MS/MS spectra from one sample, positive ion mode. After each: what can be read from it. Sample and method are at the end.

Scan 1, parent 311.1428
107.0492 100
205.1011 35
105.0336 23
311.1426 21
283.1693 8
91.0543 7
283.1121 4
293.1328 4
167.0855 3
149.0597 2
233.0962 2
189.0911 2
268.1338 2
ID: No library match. Ranked ion formulas (unconfirmed): C23H19O+ (score 0.87, explains 78%); C15H23N2O3S+ (score 0.12, explains 85%). Under C23H19O+: main product ions: 293.1328 C23H17+, 283.1121 C21H15O+, 205.1011 C16H13+, 107.0492 C7H7O+, 105.0336 C7H5O+, 91.0543 C7H7+. Eluted at 11.7 min.

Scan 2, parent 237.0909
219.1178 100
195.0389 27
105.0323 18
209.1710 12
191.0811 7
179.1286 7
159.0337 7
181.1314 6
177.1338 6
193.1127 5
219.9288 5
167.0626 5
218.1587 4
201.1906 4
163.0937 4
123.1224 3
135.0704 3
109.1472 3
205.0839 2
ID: Ion formula C16H13O2+; adduct and structure open. This scan alone may not settle the call. Much of the strong signal is not assigned to this ion. Eluted at 11.4 min.

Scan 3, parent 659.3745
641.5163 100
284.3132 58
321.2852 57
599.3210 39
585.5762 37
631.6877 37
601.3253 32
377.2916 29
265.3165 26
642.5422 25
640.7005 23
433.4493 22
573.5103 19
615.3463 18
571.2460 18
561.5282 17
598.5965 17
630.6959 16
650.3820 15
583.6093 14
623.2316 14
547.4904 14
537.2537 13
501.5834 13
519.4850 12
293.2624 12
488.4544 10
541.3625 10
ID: Ion formula C32H55N2O12+; adduct and structure open. Another ion of the same compound would help confirm this. Much of the strong signal is not assigned to this ion. Eluted at 9.8 min.

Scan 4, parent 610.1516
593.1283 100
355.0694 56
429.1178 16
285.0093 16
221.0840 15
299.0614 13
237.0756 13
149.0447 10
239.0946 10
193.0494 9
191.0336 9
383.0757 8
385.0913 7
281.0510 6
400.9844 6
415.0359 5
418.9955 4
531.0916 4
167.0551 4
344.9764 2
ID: Reads as siloxane background ion. (p = 0.95). Eluted at 11.4 min.

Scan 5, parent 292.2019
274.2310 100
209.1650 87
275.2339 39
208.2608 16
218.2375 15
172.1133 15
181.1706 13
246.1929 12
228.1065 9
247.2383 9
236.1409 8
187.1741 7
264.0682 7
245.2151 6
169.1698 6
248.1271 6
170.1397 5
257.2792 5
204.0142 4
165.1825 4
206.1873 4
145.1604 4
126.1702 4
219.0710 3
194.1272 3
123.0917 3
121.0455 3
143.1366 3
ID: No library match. Formula: undetermined. Low-mass fragments fit 170.1397 C7H16N5+, 169.1698 C10H21N2+. Eluted at 8.2 min.

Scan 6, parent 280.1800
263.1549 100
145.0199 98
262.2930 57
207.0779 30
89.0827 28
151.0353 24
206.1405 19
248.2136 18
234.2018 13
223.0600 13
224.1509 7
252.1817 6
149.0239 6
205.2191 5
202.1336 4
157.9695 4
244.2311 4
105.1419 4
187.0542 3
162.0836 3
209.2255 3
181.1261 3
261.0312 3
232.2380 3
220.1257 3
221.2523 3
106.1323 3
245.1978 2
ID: Best ion formula, uncertain: C18H22N3+. Much of the strong signal is not assigned to this ion. Eluted at 10.4 min.

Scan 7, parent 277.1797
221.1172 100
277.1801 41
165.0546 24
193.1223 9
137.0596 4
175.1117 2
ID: Ion C17H25O3+, likely [M+H]+ of C17H24O3; structure open. (p = 0.82). Eluted at 11.2 min.
Peak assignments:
277.1801: precursor
221.1172: C13H17O3+ (C4H8 lost)
193.1223: C12H17O2+ (C5H8O lost)
165.0546: C9H9O3+
137.0596: C8H9O2+

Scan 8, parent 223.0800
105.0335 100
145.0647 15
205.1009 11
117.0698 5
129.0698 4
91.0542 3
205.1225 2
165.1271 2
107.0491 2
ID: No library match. Ranked ion formulas (unconfirmed): C8H15O7+ (score 0.12, explains 43%). Eluted at 8.8 min.

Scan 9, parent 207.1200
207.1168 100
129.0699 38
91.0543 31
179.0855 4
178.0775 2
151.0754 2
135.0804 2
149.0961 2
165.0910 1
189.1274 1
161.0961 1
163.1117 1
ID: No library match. Ranked ion formulas (unconfirmed): C13H19S+ (score 0.26, explains 45%). Low-mass fragments fit 91.0543 C7H7+. Often a marker: 91.0543 (benzyl or tropylium); isomers are possible. Eluted at 10.2 min.

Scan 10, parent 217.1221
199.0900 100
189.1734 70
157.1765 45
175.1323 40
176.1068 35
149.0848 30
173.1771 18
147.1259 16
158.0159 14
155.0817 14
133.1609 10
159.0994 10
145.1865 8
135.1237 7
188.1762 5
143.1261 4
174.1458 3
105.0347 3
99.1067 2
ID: Ion formula C14H17O2+; adduct and structure open. Another ion of the same compound would help confirm this. Much of the strong signal is not assigned to this ion. Eluted at 9.0 min.

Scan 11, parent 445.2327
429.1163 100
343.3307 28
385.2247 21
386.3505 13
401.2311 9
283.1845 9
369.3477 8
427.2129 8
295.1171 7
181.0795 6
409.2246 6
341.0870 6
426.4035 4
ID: Best ion formula, uncertain: C24H33N2O6+. Another ion of the same compound would help confirm this. Much of the strong signal is not assigned to this ion. Eluted at 8.1 min.

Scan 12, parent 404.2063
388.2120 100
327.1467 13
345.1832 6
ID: Best ion formula, uncertain: C22H30NO6+. Eluted at 8.2 min.

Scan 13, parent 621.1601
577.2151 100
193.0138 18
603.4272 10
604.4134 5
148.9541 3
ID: Best ion formula, uncertain: C32H29O13+. Another ion of the same compound would help confirm this. Eluted at 9.7 min.

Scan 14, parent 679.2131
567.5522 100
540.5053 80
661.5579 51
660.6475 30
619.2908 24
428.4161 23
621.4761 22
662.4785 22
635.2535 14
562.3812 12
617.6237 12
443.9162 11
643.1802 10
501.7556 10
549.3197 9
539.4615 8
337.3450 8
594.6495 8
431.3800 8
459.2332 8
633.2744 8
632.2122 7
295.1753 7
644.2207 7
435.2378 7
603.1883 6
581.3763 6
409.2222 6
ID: Best ion formula, uncertain: C34H35N2O13+. Another ion of the same compound would help confirm this. Much of the strong signal is not assigned to this ion. Eluted at 9.9 min.

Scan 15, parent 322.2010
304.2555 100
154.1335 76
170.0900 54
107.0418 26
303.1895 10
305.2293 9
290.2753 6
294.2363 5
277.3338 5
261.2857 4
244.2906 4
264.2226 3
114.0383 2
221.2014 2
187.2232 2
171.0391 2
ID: Ion formula C18H28NO4+; adduct and structure open. This scan alone may not settle the call. Much of the strong signal is not assigned to this ion. Eluted at 8.1 min.

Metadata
Organism or sample type: Homo sapiens
Instrument: LTQ Orbitrap Velos
Run details: material: primary human airway epithelial cells; extract: MPLEx chloroform/methanol, lipid phase; treatment: icMERS-CoV infection; time: 12 h; method: lipidomics, positive mode, LC-MS/MS, LTQ Orbitrap Velos
Dataset: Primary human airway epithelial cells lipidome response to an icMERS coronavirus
